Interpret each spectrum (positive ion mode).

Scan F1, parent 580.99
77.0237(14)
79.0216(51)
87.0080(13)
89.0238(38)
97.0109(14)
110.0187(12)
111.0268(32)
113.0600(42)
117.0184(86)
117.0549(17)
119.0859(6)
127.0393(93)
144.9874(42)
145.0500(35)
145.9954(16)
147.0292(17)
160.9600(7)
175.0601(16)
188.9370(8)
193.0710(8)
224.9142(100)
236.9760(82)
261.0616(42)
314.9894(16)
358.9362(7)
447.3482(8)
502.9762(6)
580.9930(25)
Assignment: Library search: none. No formula scored well. Low-mass fragments fit 119.0859 C9H11+, 117.0549 C5H9O3+, 89.0238 C3H5O3+, 87.0080 C3H3O3+, 77.0237 C2H5O3+. Eluted at 380 s.

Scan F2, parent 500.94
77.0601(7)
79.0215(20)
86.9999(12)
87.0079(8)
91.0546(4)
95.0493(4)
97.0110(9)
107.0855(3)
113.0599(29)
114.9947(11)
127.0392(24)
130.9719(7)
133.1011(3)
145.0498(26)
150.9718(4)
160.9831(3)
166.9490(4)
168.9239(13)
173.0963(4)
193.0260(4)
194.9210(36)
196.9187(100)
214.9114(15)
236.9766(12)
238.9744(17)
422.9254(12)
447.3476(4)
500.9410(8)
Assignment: Reads as inorganic or metal-containing ion. Confidence 0.80. Eluted at 381 s.

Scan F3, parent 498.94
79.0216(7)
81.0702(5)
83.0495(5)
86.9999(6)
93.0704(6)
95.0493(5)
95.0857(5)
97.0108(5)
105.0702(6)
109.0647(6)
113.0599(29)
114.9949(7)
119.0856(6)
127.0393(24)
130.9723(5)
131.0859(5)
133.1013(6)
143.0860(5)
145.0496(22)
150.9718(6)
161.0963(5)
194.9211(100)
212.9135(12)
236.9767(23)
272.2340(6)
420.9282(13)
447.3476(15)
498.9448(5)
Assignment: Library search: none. No formula scored well. Low-mass fragments fit 143.0860 C11H11+, 133.1013 C10H13+, 119.0856 C9H11+, 105.0702 C8H9+, 95.0857 C7H11+, 93.0704 C7H9+. Eluted at 382 s.

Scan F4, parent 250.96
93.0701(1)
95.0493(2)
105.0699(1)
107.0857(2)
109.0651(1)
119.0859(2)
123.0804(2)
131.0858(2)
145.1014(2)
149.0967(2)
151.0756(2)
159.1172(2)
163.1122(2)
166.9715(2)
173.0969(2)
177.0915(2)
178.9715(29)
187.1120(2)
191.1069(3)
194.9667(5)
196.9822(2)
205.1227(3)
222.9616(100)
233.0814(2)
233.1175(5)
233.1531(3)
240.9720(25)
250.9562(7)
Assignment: Reads as inorganic or metal-containing ion. Confidence 0.80. Eluted at 382 s.

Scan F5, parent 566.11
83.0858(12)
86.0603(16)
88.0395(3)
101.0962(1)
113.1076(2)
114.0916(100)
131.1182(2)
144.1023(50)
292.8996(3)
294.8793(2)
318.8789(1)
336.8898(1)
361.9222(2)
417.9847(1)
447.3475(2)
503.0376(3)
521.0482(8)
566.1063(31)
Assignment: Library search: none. No formula scored well. Low-mass fragments fit 86.0603 C4H8NO+, 83.0858 C6H11+. Eluted at 384 s.

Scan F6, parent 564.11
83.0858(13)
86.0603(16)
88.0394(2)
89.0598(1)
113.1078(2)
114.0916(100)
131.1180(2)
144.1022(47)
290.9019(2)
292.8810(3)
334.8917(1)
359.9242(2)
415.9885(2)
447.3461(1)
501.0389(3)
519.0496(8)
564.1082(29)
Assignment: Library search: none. No formula scored well. Low-mass fragments fit 86.0603 C4H8NO+, 83.0858 C6H11+. Eluted at 384 s.

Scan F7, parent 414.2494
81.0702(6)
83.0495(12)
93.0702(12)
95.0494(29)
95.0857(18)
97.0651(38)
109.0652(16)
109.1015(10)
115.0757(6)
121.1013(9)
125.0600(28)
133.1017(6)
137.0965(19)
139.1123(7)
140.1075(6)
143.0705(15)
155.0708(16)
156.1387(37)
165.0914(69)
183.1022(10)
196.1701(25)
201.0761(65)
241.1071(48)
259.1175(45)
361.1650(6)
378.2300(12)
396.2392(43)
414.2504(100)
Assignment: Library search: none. No formula scored well. Low-mass fragments fit 156.1387 C9H18NO+, 155.0708 C8H11O3+, 140.1075 C8H14NO+, 139.1123 C9H15O+, 133.1017 C10H13+, 121.1013 C9H13+, 115.0757 C6H11O2+, 109.1015 C8H13+, 109.0652 C7H9O+, 95.0857 C7H11+, 93.0702 C7H9+, 83.0495 C5H7O+, 81.0702 C6H9+. Eluted at 385 s.

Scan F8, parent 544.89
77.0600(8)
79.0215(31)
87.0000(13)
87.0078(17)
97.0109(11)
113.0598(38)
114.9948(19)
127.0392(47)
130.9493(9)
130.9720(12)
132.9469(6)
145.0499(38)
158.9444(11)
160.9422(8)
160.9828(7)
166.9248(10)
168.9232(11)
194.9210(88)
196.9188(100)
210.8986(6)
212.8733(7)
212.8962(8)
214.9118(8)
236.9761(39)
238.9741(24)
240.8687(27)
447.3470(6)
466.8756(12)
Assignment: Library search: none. No formula scored well. Low-mass fragments fit 87.0078 C3H3O3+, 77.0600 C3H9O2+. Eluted at 390 s.

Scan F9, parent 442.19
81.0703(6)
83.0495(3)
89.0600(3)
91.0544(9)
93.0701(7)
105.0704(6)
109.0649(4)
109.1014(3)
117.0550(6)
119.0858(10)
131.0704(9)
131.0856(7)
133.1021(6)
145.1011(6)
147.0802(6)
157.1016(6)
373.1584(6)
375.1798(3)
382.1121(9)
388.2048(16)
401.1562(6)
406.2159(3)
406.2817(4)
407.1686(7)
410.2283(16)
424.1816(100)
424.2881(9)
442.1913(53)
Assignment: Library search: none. No formula scored well. Low-mass fragments fit 157.1016 C12H13+, 145.1011 C11H13+, 133.1021 C10H13+, 131.0856 C10H11+, 119.0858 C9H11+, 117.0550 C5H9O3+, 105.0704 C8H9+, 93.0701 C7H9+, 91.0544 C7H7+, 81.0703 C6H9+. Eluted at 391 s.

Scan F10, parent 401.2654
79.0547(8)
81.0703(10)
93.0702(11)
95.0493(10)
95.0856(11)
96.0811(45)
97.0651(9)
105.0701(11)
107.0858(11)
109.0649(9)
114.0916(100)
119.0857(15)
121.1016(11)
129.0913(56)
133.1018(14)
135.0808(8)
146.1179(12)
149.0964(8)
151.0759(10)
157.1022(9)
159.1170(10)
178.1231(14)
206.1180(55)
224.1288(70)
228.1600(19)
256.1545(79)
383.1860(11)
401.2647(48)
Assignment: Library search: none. No formula scored well. Low-mass fragments fit 159.1170 C12H15+, 157.1022 C12H13+, 133.1018 C10H13+, 121.1016 C9H13+, 119.0857 C9H11+, 107.0858 C8H11+, 105.0701 C8H9+, 97.0651 C6H9O+, 96.0811 C6H10N+, 95.0856 C7H11+, 93.0702 C7H9+, 81.0703 C6H9+, 79.0547 C6H7+. Eluted at 391 s.

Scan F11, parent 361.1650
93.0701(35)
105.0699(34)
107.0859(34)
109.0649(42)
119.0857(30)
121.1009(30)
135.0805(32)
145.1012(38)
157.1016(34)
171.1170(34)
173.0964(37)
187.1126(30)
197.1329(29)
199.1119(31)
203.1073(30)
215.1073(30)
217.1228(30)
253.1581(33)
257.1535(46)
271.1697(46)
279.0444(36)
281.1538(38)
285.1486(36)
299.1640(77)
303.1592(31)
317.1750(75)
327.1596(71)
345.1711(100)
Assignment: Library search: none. No formula scored well. Low-mass fragments fit 171.1170 C13H15+, 157.1016 C12H13+, 145.1012 C11H13+, 121.1009 C9H13+, 119.0857 C9H11+, 107.0859 C8H11+, 105.0699 C8H9+, 93.0701 C7H9+. Eluted at 391 s.

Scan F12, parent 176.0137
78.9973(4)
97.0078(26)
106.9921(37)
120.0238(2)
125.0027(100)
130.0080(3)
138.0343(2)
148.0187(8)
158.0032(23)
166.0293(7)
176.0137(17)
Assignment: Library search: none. No formula scored well. Eluted at 392 s.

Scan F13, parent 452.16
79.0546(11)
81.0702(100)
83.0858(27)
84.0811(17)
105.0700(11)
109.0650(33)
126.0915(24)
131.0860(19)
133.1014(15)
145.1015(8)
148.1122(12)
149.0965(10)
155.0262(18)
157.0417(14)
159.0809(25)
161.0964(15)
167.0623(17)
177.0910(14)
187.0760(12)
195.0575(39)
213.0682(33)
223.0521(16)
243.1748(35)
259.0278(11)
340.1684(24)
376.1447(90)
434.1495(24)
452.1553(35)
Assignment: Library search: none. No formula scored well. Low-mass fragments fit 149.0965 C10H13O+, 148.1122 C10H14N+, 145.1015 C11H13+, 133.1014 C10H13+, 131.0860 C10H11+, 105.0700 C8H9+, 84.0811 C5H10N+, 83.0858 C6H11+, 81.0702 C6H9+, 79.0546 C6H7+. Commonly read as 84.0811 (lysine or pipecolate immonium), though other structures fit. Eluted at 392 s.

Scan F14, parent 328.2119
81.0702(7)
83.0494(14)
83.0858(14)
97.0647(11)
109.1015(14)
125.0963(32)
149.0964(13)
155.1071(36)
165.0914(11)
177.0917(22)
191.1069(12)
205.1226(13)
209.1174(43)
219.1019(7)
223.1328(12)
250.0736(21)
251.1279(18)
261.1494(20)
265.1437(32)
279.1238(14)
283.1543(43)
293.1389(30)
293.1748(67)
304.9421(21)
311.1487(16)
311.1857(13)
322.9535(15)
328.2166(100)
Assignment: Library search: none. No formula scored well. Low-mass fragments fit 109.1015 C8H13+, 83.0858 C6H11+, 81.0702 C6H9+. Eluted at 395 s.

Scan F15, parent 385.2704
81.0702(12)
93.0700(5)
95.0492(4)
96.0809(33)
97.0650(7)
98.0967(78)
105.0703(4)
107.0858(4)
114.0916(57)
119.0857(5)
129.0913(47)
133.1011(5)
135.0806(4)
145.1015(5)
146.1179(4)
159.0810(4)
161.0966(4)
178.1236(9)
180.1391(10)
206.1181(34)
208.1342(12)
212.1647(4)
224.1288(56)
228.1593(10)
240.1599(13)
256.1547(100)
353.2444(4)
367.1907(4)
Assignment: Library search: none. No formula scored well. Low-mass fragments fit 119.0857 C9H11+, 98.0967 C6H12N+, 96.0809 C6H10N+, 93.0700 C7H9+, 81.0702 C6H9+. Eluted at 398 s.

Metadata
Species named by the depositors: Pseudonitzschia
Instrument: Q-Exactive
Sample: material: coastal seawater dissolved organic matter; setting: coastal seawater site; extract: unfiltered
Dataset: Pseudonitzschia Metabolomes
